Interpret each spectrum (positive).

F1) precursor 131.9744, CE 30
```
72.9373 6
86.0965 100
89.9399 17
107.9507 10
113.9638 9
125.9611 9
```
Probably not a sample metabolite as such: iron adduct ion, FeC2H6NO2+. This scan alone may not settle the call. (p = 0.95) The spectrum may be mixed. RT 177 s.

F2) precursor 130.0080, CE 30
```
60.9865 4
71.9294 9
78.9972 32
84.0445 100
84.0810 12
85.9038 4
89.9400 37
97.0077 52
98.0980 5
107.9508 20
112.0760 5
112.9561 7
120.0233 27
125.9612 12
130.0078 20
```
Probably not a sample metabolite as such: aluminium adduct ion, AlC3H5NO3+. (p = 0.52) The spectrum may be mixed. RT 177 s.

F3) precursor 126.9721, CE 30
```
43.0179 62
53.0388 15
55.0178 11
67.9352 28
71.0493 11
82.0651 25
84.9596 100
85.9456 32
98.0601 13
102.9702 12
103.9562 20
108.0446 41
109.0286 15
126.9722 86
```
Reads as inorganic or metal-containing ion. (p = 0.80) The spectrum may be mixed. RT 177 s.

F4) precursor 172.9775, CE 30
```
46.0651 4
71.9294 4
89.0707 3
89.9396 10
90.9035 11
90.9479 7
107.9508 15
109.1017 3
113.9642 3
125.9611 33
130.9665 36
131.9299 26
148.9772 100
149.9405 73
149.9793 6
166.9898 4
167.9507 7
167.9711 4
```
Reads as inorganic or metal-containing ion. (p = 0.80) The spectrum may be mixed. RT 178 s.

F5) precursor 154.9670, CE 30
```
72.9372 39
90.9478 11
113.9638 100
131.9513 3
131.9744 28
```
Reads as inorganic or metal-containing ion. (p = 0.80) The spectrum may be mixed. RT 178 s.

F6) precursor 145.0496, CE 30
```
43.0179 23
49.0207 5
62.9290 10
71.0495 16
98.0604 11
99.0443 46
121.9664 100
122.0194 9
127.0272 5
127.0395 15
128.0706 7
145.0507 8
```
Composition C6H9O4+; not identified further. The spectrum may be mixed. RT 178 s.

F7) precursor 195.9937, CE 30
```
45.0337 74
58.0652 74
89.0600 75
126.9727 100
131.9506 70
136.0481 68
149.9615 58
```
Reads as inorganic or metal-containing ion. This scan alone may not settle the call. (p = 0.78). RT 178 s.

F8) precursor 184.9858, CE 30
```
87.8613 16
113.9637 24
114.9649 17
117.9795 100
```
Reads as inorganic or metal-containing ion. (p = 0.65) The spectrum may be mixed. RT 178 s.

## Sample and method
MS platform: Thermo Orbitrap Exploris 120
Group: thermophile
Treatment: thermophilic isolate inoculated, 55 C for 48 hours
Material: sterilized milk culture
Strain: isolate CR2
Method: positive ion mode
Run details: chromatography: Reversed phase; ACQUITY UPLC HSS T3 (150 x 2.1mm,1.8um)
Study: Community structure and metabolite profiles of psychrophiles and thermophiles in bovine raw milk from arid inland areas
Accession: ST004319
